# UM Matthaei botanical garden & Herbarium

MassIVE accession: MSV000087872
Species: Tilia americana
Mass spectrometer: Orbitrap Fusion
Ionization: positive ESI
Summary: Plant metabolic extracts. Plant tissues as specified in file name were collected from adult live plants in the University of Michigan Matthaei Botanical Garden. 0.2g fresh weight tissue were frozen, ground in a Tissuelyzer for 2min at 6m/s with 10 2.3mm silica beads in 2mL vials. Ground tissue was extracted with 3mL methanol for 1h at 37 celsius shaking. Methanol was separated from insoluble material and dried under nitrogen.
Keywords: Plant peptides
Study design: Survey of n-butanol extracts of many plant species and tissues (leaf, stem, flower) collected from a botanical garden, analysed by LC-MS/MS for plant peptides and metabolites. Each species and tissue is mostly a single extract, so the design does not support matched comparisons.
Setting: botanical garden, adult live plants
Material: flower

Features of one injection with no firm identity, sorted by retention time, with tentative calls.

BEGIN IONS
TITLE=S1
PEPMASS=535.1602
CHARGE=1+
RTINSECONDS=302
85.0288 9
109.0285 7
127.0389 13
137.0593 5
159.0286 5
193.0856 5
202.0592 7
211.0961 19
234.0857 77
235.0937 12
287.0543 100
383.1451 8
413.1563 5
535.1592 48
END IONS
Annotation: By mass alone: 109.0285 C6H5O2+, 85.0288 C4H5O2+.

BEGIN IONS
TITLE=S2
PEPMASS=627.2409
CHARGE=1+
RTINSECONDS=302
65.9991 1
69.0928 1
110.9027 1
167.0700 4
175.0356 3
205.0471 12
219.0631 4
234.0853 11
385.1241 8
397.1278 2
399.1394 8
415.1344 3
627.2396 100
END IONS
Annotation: [M+Na]+ of C31H40O12; a weak lead is COc1cc(C(O)C(CO)Oc2ccc(C(O)C(CO)Oc3c(OC)cc(CCCO)cc3OC)cc2OC)ccc1O or something close to it.
Candidates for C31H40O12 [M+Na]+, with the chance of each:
COc1cc(C(O)C(CO)Oc2ccc(C(O)C(CO)Oc3c(OC)cc(CCCO)cc3OC)cc2OC)ccc1O (0.41)
none of these (0.59)
Peak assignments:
627.2396: precursor
385.1241: C19H22NaO7+
234.0853: C11H15NaO4+•
219.0631: C10H12NaO4+
205.0471: C9H10NaO4+
167.0700: C9H11O3+

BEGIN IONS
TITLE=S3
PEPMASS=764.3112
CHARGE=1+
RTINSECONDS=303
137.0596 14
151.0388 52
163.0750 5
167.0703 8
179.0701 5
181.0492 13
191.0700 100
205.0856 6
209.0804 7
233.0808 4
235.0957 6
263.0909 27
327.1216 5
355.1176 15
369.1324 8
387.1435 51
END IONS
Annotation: [M+NH4]+ of C37H46O16; a weak lead is COc1cc(C2OC(c3cc(OC)c(OC(CO)C(O)c4ccc(OC5OC(CO)C(O)C(O)C5O)c(OC)c4)c(OC)c3)C3COCC23)ccc1O or something close to it.
Peak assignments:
387.1435: C21H23O7+
369.1324: C21H21O6+
355.1176: C20H19O6+
327.1216: C19H19O5+
263.0909: C14H15O5+
235.0957: C13H15O4+
233.0808: C13H13O4+
209.0804: C11H13O4+
205.0856: C12H13O3+
191.0700: C11H11O3+
181.0492: C9H9O4+
179.0701: C10H11O3+
167.0703: C9H11O3+
163.0750: C10H11O2+
151.0388: C8H7O3+
137.0596: C8H9O2+

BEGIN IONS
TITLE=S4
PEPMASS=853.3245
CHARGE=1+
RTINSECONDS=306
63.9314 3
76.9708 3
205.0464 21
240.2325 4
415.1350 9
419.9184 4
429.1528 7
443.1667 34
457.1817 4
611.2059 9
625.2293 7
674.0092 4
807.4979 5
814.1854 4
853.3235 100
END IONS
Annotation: Best ion formula, uncertain: C39H58KO18+. This ion alone may not settle the call.
Peak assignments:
853.3235: precursor
625.2293: C28H42KO13+
205.0464: C6H14KO5+

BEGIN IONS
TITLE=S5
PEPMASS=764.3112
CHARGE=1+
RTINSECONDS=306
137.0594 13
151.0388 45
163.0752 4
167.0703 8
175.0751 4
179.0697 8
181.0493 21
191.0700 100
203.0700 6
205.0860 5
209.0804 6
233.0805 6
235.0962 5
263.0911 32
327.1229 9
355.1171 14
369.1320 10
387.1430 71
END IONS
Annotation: [M+NH4]+ of C37H46O16; a weak lead is COc1cc(C2OC(c3cc(OC)c(OC(CO)C(O)c4ccc(OC5OC(CO)C(O)C(O)C5O)c(OC)c4)c(OC)c3)C3COCC23)ccc1O or something close to it. Class: Lignan glycosides.
Peak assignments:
387.1430: C21H23O7+
369.1320: C21H21O6+
355.1171: C20H19O6+
327.1229: C19H19O5+
263.0911: C14H15O5+
235.0962: C13H15O4+
233.0805: C13H13O4+
209.0804: C11H13O4+
205.0860: C12H13O3+
203.0700: C12H11O3+
191.0700: C11H11O3+
181.0493: C9H9O4+
179.0697: C10H11O3+
175.0751: C11H11O2+
167.0703: C9H11O3+
163.0752: C10H11O2+
151.0388: C8H7O3+
137.0594: C8H9O2+

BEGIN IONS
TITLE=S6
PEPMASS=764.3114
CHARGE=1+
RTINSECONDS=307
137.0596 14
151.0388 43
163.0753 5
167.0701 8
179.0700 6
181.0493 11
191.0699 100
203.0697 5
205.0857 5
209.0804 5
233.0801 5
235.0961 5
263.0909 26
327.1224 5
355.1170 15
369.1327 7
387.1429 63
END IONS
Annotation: [M+NH4]+ of C37H46O16; a weak lead is COc1cc(C2OC(c3cc(OC)c(OC(CO)C(O)c4ccc(OC5OC(CO)C(O)C(O)C5O)c(OC)c4)c(OC)c3)C3COCC23)ccc1O or something close to it.
Peak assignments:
387.1429: C21H23O7+
369.1327: C21H21O6+
355.1170: C20H19O6+
327.1224: C19H19O5+
263.0909: C14H15O5+
235.0961: C13H15O4+
233.0801: C13H13O4+
209.0804: C11H13O4+
205.0857: C12H13O3+
203.0697: C12H11O3+
191.0699: C11H11O3+
181.0493: C9H9O4+
179.0700: C10H11O3+
167.0701: C9H11O3+
163.0753: C10H11O2+
151.0388: C8H7O3+
137.0596: C8H9O2+

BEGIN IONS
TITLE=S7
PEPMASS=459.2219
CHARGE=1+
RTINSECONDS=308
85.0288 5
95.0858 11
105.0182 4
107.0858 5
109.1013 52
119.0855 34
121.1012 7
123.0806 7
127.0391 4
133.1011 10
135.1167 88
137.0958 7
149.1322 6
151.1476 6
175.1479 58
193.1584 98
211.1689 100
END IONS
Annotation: [M+H]+ of C22H34O10; a weak lead is CC1=CC(=O)CC(C)(C)C1CCC(C)OC1OC(COC(=O)CC(=O)O)C(O)C(O)C1O or something close to it. Class: Fatty Acyls.
Candidates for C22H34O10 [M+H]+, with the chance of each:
CC1=CC(=O)CC(C)(C)C1CCC(C)OC1OC(COC(=O)CC(=O)O)C(O)C(O)C1O (0.70)
none of these (0.30)
Peak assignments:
211.1689: C13H23O2+
193.1584: C13H21O+
175.1479: C13H19+
151.1476: C11H19+
149.1322: C11H17+
137.0958: C9H13O+
135.1167: C10H15+
133.1011: C10H13+
127.0391: C6H7O3+
123.0806: C8H11O+
121.1012: C9H13+
119.0855: C9H11+
109.1013: C8H13+
107.0858: C8H11+
105.0182: C3H5O4+
95.0858: C7H11+
85.0288: C4H5O2+

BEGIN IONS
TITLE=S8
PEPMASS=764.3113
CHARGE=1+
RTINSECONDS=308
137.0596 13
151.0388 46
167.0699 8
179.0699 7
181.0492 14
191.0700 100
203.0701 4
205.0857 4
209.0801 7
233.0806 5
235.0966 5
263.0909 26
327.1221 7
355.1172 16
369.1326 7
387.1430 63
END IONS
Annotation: [M+NH4]+ of C37H46O16; a weak lead is COc1cc(C2OC(c3cc(OC)c(OC(CO)C(O)c4ccc(OC5OC(CO)C(O)C(O)C5O)c(OC)c4)c(OC)c3)C3COCC23)ccc1O or something close to it.
Peak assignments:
387.1430: C21H23O7+
369.1326: C21H21O6+
355.1172: C20H19O6+
327.1221: C19H19O5+
263.0909: C14H15O5+
235.0966: C13H15O4+
233.0806: C13H13O4+
209.0801: C11H13O4+
205.0857: C12H13O3+
203.0701: C12H11O3+
191.0700: C11H11O3+
181.0492: C9H9O4+
179.0699: C10H11O3+
167.0699: C9H11O3+
151.0388: C8H7O3+
137.0596: C8H9O2+

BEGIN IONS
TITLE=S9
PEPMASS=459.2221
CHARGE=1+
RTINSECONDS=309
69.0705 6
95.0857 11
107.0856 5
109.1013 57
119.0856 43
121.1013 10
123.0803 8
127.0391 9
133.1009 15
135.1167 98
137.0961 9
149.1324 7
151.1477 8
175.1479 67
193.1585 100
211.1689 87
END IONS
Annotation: [M+H]+ of C22H34O10; a weak lead is CC1=CC(=O)CC(C)(C)C1CCC(C)OC1OC(COC(=O)CC(=O)O)C(O)C(O)C1O or something close to it.
Candidates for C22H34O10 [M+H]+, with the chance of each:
CC1=CC(=O)CC(C)(C)C1CCC(C)OC1OC(COC(=O)CC(=O)O)C(O)C(O)C1O (0.70)
none of these (0.30)
Peak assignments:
211.1689: C13H23O2+
193.1585: C13H21O+
175.1479: C13H19+
151.1477: C11H19+
149.1324: C11H17+
137.0961: C9H13O+
135.1167: C10H15+
133.1009: C10H13+
127.0391: C6H7O3+
123.0803: C8H11O+
121.1013: C9H13+
119.0856: C9H11+
109.1013: C8H13+
107.0856: C8H11+
95.0857: C7H11+
69.0705: C5H9+

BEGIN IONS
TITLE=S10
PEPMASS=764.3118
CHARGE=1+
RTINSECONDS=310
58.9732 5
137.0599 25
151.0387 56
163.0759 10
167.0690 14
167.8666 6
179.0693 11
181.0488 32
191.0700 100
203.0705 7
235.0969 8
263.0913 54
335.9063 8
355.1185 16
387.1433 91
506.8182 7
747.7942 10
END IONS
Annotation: [M+NH4]+ of C37H46O16; a weak lead is COc1cc(C2OC(c3cc(OC)c(OC(CO)C(O)c4ccc(OC5OC(CO)C(O)C(O)C5O)c(OC)c4)c(OC)c3)C3COCC23)ccc1O or something close to it.
Peak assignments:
387.1433: C21H23O7+
355.1185: C20H19O6+
263.0913: C14H15O5+
235.0969: C13H15O4+
203.0705: C12H11O3+
191.0700: C11H11O3+
181.0488: C9H9O4+
163.0759: C10H11O2+
151.0387: C8H7O3+
137.0599: C8H9O2+

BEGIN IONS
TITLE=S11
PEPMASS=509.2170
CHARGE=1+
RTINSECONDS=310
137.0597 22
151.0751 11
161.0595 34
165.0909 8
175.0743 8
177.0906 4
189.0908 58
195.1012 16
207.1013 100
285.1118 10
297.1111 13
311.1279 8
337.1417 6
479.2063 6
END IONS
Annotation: Ion C29H33O8+, likely [M+H]+ of C29H32O8; structure open.
Peak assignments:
479.2063: C28H31O7+ loss of CH2O
311.1279: C19H19O4+
297.1111: C18H17O4+
285.1118: C17H17O4+
207.1013: C12H15O3+
195.1012: C11H15O3+
189.0908: C12H13O2+
177.0906: C11H13O2+
165.0909: C10H13O2+
161.0595: C10H9O2+
151.0751: C9H11O2+
137.0597: C8H9O2+

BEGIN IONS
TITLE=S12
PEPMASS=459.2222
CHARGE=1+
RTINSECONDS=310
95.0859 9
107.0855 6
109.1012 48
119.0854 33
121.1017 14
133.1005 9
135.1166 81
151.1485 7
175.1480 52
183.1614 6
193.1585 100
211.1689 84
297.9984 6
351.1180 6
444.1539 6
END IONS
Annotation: [M+H]+ of C22H34O10; a weak lead is CC1=CC(=O)CC(C)(C)C1CCC(C)OC1OC(COC(=O)CC(=O)O)C(O)C(O)C1O or something close to it. Class: Fatty Acyls.
Candidates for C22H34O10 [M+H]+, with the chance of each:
CC1=CC(=O)CC(C)(C)C1CCC(C)OC1OC(COC(=O)CC(=O)O)C(O)C(O)C1O (0.69)
none of these (0.31)
Peak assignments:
211.1689: C13H23O2+
193.1585: C13H21O+
175.1480: C13H19+
151.1485: C11H19+
135.1166: C10H15+
133.1005: C10H13+
121.1017: C9H13+
119.0854: C9H11+
109.1012: C8H13+
107.0855: C8H11+
95.0859: C7H11+

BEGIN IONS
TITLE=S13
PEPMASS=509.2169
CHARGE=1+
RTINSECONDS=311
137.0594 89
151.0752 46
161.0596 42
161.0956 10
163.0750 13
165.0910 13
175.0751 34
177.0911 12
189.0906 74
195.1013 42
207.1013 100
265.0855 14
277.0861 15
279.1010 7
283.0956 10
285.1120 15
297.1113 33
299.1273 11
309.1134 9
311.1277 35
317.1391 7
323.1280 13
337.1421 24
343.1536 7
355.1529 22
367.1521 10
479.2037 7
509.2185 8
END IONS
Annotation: Ion C29H33O8+, likely [M+H]+ of C29H32O8; structure open.
Peak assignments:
509.2185: precursor
355.1529: C21H23O5+
343.1536: C20H23O5+
337.1421: C21H21O4+
323.1280: C20H19O4+
317.1391: C18H21O5+
311.1277: C19H19O4+
309.1134: C19H17O4+
299.1273: C18H19O4+
297.1113: C18H17O4+
285.1120: C17H17O4+
283.0956: C17H15O4+
279.1010: C18H15O3+
277.0861: C18H13O3+
265.0855: C17H13O3+
207.1013: C12H15O3+
195.1013: C11H15O3+
189.0906: C12H13O2+
177.0911: C11H13O2+
175.0751: C11H11O2+
165.0910: C10H13O2+
163.0750: C10H11O2+
161.0956: C11H13O+
161.0596: C10H9O2+
151.0752: C9H11O2+
137.0594: C8H9O2+

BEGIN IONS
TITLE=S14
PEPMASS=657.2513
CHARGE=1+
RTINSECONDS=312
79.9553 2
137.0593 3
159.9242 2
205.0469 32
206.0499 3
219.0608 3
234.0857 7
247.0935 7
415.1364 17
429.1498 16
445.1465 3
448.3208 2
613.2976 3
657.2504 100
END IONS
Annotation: Ion C32H42NaO13+, likely [M+Na]+ of C32H42O13; structure open.
Candidates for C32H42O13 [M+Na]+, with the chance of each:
COc1cc(C(O)C(CO)Oc2c(OC)cc(C(O)C(CO)Oc3c(OC)cc(CCCO)cc3OC)cc2OC)ccc1O (in silico) (0.13)
none of these (0.87)
Peak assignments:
657.2504: precursor
445.1465: C21H26NaO9+
415.1364: C20H24NaO8+
247.0935: C12H16NaO4+
234.0857: C11H15NaO4+•
205.0469: C9H10NaO4+
137.0593: C8H9O2+

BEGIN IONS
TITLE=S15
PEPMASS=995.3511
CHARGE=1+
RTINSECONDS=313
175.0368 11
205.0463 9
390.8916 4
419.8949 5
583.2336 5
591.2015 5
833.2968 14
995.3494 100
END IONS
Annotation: Ion C48H60NaO21+, likely [M+Na]+ of C48H60O21; structure open. A better scan would help confirm this.
Peak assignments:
995.3494: precursor
833.2968: C42H50NaO16+
205.0463: C9H10NaO4+
175.0368: C8H8NaO3+

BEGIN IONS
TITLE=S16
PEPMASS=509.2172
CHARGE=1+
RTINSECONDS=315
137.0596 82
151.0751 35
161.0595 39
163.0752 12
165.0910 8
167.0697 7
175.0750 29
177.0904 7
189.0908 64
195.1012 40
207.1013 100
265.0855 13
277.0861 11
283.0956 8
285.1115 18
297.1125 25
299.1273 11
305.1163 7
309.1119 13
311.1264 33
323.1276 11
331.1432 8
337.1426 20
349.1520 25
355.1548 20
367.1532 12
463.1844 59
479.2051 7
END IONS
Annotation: Ion C29H33O8+, likely [M+H]+ of C29H32O8; structure open.
Peak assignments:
479.2051: C28H31O7+ loss of CH2O
367.1532: C22H23O5+
355.1548: C21H23O5+
337.1426: C21H21O4+
323.1276: C20H19O4+
309.1119: C19H17O4+
305.1163: C20H17O3+
299.1273: C18H19O4+
297.1125: C18H17O4+
285.1115: C17H17O4+
283.0956: C17H15O4+
277.0861: C18H13O3+
265.0855: C17H13O3+
207.1013: C12H15O3+
195.1012: C11H15O3+
189.0908: C12H13O2+
177.0904: C11H13O2+
175.0750: C11H11O2+
167.0697: C9H11O3+
165.0910: C10H13O2+
163.0752: C10H11O2+
161.0595: C10H9O2+
151.0751: C9H11O2+
137.0596: C8H9O2+

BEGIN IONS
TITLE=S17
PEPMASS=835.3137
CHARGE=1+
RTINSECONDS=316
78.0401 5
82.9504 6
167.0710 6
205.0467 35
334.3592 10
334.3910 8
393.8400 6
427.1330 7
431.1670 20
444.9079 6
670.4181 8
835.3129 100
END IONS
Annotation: Best ion formula, uncertain: C42H52NaO16+. This ion alone may not settle the call.
Peak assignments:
835.3129: precursor
431.1670: C21H28NaO8+
205.0467: C9H10NaO4+
167.0710: C9H11O3+

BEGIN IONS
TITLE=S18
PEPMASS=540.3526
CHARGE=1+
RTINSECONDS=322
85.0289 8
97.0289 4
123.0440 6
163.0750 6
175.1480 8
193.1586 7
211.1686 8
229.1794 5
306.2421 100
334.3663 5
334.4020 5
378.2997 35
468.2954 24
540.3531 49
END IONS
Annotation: Mass differences fit C6H10O5 to 378.2997. Tentative formulas, best first: C29H50NO8+ 0.77. Assuming C29H50NO8+: assigned ions: 468.2954 C25H42NO7+, 378.2997 C23H40NO3+, 306.2421 C19H32NO2+, 229.1794 C13H25O3+, 211.1686 C13H23O2+, 193.1586 C13H21O+, 175.1480 C13H19+, 163.0750 C10H11O2+, 123.0440 C7H7O2+, 97.0289 C5H5O2+, 85.0289 C4H5O2+.

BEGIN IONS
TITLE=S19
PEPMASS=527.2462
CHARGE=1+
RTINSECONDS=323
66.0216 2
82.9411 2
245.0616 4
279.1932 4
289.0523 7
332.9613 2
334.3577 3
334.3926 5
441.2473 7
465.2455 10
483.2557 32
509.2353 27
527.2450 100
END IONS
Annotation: Ion C24H40NaO11+, likely [M+Na]+ of C24H40O11; structure open.
Peak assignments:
527.2450: precursor
509.2353: C24H38NaO10+ loss of H2O
483.2557: C23H40NaO9+ loss of CO2
465.2455: C23H38NaO8+ loss of CH2O3
441.2473: C21H38NaO8+ loss of C3H2O3
289.0523: C9H14NaO9+
279.1932: C15H28NaO3+
